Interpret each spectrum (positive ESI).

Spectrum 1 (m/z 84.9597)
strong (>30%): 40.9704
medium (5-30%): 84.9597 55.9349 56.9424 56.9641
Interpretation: Reads as inorganic or metal-containing ion. Estimated probability 0.80.

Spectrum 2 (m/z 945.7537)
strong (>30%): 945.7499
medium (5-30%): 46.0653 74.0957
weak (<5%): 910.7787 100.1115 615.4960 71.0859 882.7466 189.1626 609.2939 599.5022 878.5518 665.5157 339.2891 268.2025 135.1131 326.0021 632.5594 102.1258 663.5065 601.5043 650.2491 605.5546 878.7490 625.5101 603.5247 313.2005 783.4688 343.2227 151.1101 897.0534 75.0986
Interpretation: By mass alone: 100.1115 C6H14N+, 74.0957 C4H12N+, 71.0859 C5H11+, 46.0653 C2H8N+.

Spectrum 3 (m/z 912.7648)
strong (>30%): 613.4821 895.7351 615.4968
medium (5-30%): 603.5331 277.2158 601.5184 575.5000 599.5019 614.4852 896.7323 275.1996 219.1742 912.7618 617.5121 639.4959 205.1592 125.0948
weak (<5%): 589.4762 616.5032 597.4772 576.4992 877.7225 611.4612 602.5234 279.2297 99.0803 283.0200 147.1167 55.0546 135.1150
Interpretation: Best ion formula, uncertain: C57H102NO7+.
Peaks: 205.1592: C14H21O+ | 219.1742: C15H23O+ | 275.1996: C18H27O2+ | 277.2158: C18H29O2+ | 575.5000: C37H67O4+ | 576.4992: C36H66NO4+ | 599.5019: C39H67O4+ | 601.5184: C39H69O4+ | 603.5331: C39H71O4+ | 613.4821: C39H65O5+ | 615.4968: C39H67O5+ | 617.5121: C39H69O5+ | 639.4959: C41H67O5+ | 895.7351: C57H99O7+ loss of NH3 | 896.7323: C56H98NO7+ loss of CH4 | 912.7618: C57H102NO7+ (precursor)

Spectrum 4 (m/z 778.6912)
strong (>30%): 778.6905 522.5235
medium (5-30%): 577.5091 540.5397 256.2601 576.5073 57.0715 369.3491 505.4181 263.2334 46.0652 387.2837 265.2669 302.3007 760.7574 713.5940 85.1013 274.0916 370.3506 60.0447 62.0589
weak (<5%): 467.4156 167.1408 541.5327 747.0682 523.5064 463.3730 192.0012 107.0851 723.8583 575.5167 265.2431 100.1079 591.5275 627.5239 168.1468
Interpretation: Best ion formula, uncertain: C48H92NO6+.

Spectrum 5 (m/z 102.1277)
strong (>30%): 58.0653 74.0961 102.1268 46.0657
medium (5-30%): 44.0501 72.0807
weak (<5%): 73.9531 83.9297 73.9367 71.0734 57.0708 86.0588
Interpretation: [M+H]+ of C6H15N, probably Triethylamine, CCN(CC)CC. Estimated probability 0.80.
Peaks: 44.0501: C2H6N+ loss of C4H10 | 46.0657: C2H8N+ loss of C4H8 | 58.0653: C3H8N+ loss of C3H8 | 72.0807: C4H10N+ loss of C2H6 | 74.0961: C4H12N+ loss of C2H4 | 102.1268: C6H16N+ (precursor)
Ranked candidates for C6H15N [M+H]+: Triethylamine, CCN(CC)CC, p=80% | other, p=20%

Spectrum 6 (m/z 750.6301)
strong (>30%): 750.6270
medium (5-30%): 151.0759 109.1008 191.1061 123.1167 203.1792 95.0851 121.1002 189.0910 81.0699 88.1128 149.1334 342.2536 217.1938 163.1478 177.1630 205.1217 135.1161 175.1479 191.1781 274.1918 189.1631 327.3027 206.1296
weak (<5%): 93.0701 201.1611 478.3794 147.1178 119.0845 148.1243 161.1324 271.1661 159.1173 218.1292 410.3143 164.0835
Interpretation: Candidate ion formulas, none certain: C49H85NO2P+ (91% of fragment height). By mass alone: 163.1478 C12H19+, 161.1324 C12H17+, 159.1173 C12H15+, 151.0759 C9H11O2+, 135.1161 C10H15+, 123.1167 C9H15+, 121.1002 C9H13+, 109.1008 C8H13+, 95.0851 C7H11+, 93.0701 C7H9+, 81.0699 C6H9+.

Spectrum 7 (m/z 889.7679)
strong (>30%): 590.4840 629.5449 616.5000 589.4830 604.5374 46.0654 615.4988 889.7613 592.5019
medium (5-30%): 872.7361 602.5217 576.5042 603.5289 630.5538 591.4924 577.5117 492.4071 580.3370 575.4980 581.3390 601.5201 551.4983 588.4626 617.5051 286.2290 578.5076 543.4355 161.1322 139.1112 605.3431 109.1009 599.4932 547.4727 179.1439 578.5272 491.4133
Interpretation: By mass alone: 161.1322 C12H17+, 109.1009 C8H13+, 46.0654 C2H8N+.

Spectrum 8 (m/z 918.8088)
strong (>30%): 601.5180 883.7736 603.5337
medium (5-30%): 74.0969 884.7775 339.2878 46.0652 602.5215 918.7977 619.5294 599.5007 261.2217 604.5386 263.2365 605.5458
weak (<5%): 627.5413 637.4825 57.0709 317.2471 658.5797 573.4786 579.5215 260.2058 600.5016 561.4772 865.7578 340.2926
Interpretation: Best ion formula, uncertain: C57H108NO7+. Class: Glycerolipids. Estimated probability 0.67.
Peaks: 261.2217: C18H29O+ | 263.2365: C18H31O+ | 317.2471: C21H33O2+ | 339.2878: C21H39O3+ | 601.5180: C39H69O4+ | 603.5337: C39H71O4+ | 619.5294: C39H71O5+ | 883.7736: C57H103O6+ loss of H2O + NH3

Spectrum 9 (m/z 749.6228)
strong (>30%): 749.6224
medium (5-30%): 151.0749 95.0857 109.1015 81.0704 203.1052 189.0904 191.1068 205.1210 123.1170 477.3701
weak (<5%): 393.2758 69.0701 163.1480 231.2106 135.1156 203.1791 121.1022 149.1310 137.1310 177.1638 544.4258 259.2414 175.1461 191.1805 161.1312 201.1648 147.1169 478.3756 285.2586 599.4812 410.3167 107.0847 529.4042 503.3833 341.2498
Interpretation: Best ion formula, uncertain: C53H81O2+. Estimated probability 0.76.
Peaks: 69.0701: C5H9+ | 81.0704: C6H9+ | 95.0857: C7H11+ | 107.0847: C8H11+ | 109.1015: C8H13+ | 123.1170: C9H15+ | 147.1169: C11H15+ | 151.0749: C9H11O2+ | 163.1480: C12H19+ | 177.1638: C13H21+ | 189.0904: C12H13O2+ | 191.1068: C12H15O2+ | 203.1791: C15H23+ | 205.1210: C13H17O2+ | 231.2106: C17H27+ | 259.2414: C19H31+ | 285.2586: C21H33+ | 410.3167: C28H42O2+• | 477.3701: C33H49O2+ | 529.4042: C37H53O2+ | 544.4258: C38H56O2+• | 599.4812: C42H63O2+ | 749.6224: C53H81O2+ (precursor)
Ranked candidates for C53H80O2 [M+H]+: Plastoquinone, CC(C)=CCCC(C)=CCCC(C)=CCCC(C)=CCCC(C)=CCCC(C)=CCCC(C)=CCCC(C)=CCCC(C)=CCC1=CC(=O)C(C)=C(C)C1=O, p=23% | CC(C)=CCCC(C)=CCCC(C)=CCCC(C)=CCCC(C)=CCCC=C(C)CCC(C)=CCCC(C)=CCCC(C)=CCC1=CC(=O)C(C)=C(C)C1=O, p=4% | other, p=73%

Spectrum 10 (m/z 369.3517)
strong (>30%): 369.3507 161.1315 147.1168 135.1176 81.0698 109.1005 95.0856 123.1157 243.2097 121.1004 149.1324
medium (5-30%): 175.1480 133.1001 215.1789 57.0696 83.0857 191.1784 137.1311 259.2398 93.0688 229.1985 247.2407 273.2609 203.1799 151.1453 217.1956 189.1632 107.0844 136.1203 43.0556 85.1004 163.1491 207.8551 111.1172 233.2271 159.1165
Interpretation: [M+H-2H2O]+ of C27H48O2; a weak lead is 5-beta-cholestan-3-beta,6-beta-diol, CC(C)CCCC(C)C1CCC2C3CC(O)C4CC(O)CCC4(C)C3CCC12C or something close to it. Estimated probability 0.66.
Peaks: 57.0696: C4H9+ | 81.0698: C6H9+ | 83.0857: C6H11+ | 85.1004: C6H13+ | 93.0688: C7H9+ | 95.0856: C7H11+ | 107.0844: C8H11+ | 109.1005: C8H13+ | 111.1172: C8H15+ | 121.1004: C9H13+ | 123.1157: C9H15+ | 133.1001: C10H13+ | 135.1176: C10H15+ | 147.1168: C11H15+ | 149.1324: C11H17+ | 159.1165: C12H15+ | 161.1315: C12H17+ | 175.1480: C13H19+ | 189.1632: C14H21+ | 191.1784: C14H23+ | 203.1799: C15H23+ | 215.1789: C16H23+ | 217.1956: C16H25+ | 233.2271: C17H29+ | 243.2097: C18H27+ | 247.2407: C18H31+ | 369.3507: C27H45+ (precursor)
Ranked candidates: Cholesterol, CC(C)CCCC(C)C1CCC2C3CC=C4CC(O)CCC4(C)C3CCC12C as [M+H-H2O]+, p=30% | 5-beta-cholestan-3-beta,6-beta-diol, CC(C)CCCC(C)C1CCC2C3CC(O)C4CC(O)CCC4(C)C3CCC12C as [M+H-2H2O]+, p=5% | other, p=65%

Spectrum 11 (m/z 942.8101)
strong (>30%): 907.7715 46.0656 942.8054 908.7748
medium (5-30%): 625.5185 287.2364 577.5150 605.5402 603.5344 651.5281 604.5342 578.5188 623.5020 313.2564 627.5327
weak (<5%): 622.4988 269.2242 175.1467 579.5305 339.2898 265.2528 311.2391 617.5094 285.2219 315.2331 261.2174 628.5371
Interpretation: Mass differences fit H2O + NH3 to 907.7715. By mass alone: 46.0656 C2H8N+.

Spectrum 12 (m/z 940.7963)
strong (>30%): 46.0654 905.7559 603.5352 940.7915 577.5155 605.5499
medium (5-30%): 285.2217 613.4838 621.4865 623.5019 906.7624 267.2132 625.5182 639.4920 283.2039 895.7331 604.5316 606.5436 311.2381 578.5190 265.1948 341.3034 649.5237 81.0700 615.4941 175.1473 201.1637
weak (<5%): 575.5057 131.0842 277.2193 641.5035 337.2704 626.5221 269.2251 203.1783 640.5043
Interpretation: Best ion formula, uncertain: C59H106NO7+. The call may need more than this one scan. Estimated probability 0.63.
Peaks: 81.0700: C6H9+ | 175.1473: C13H19+ | 201.1637: C15H21+ | 203.1783: C15H23+ | 265.1948: C20H25+ | 269.2251: C20H29+ | 283.2039: C20H27O+ | 285.2217: C20H29O+ | 311.2381: C22H31O+ | 341.3034: C21H41O3+ | 577.5155: C37H69O4+ | 603.5352: C39H71O4+ | 604.5316: C38H70NO4+ | 605.5499: C39H73O4+ | 606.5436: C38H72NO4+ | 613.4838: C39H65O5+ | 623.5019: C41H67O4+ | 625.5182: C41H69O4+ | 895.7331: C57H99O7+ loss of C2H7N | 905.7559: C59H101O6+ loss of H2O + NH3 | 906.7624: C59H102O6+• | 940.7915: C59H106NO7+ (precursor)

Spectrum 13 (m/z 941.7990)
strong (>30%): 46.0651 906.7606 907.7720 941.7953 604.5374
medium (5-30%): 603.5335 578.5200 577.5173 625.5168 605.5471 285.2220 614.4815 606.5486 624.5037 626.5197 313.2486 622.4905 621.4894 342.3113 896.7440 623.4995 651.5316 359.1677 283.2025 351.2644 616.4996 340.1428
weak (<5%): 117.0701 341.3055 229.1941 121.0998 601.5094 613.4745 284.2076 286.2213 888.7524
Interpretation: Mass differences fit H2O + NH3 to 906.7606. By mass alone: 46.0651 C2H8N+.

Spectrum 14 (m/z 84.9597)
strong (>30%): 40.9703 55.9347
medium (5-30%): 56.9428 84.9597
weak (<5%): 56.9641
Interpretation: Reads as inorganic or metal-containing ion. Estimated probability 0.80.

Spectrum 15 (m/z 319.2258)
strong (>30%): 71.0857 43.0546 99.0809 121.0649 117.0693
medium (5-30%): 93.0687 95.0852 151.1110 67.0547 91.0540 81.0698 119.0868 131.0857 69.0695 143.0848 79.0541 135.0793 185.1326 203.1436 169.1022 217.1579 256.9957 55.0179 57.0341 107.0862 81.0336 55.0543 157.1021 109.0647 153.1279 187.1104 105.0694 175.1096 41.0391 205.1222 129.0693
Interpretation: Best ion formula, uncertain: C20H31O3+. Estimated probability 0.74.
Peaks: 41.0391: C3H5+ | 43.0546: C3H7+ | 55.0179: C3H3O+ | 55.0543: C4H7+ | 57.0341: C3H5O+ | 67.0547: C5H7+ | 69.0695: C5H9+ | 71.0857: C5H11+ | 79.0541: C6H7+ | 81.0336: C5H5O+ | 81.0698: C6H9+ | 91.0540: C7H7+ | 95.0852: C7H11+ | 99.0809: C6H11O+ | 105.0694: C8H9+ | 107.0862: C8H11+ | 109.0647: C7H9O+ | 117.0693: C9H9+ | 121.0649: C8H9O+ | 129.0693: C10H9+ | 131.0857: C10H11+ | 135.0793: C9H11O+ | 143.0848: C11H11+ | 151.1110: C10H15O+ | 153.1279: C10H17O+ | 185.1326: C14H17+ | 203.1436: C14H19O+ | 205.1222: C13H17O2+ | 217.1579: C15H21O+

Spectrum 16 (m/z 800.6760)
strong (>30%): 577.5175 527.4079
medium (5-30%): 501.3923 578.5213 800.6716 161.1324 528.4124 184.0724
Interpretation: Best ion formula, uncertain: C50H90NO6+.
Peaks: 161.1324: C12H17+ | 501.3923: C32H53O4+ | 527.4079: C34H55O4+ | 577.5175: C37H69O4+ | 800.6716: C50H90NO6+ (precursor)

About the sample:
Species: Homo sapiens
Instrument: 6545 Q-TOF LC/MS
Study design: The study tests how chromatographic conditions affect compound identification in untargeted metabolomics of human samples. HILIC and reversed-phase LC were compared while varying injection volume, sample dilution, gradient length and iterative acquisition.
Dose: 30 uL injection
Data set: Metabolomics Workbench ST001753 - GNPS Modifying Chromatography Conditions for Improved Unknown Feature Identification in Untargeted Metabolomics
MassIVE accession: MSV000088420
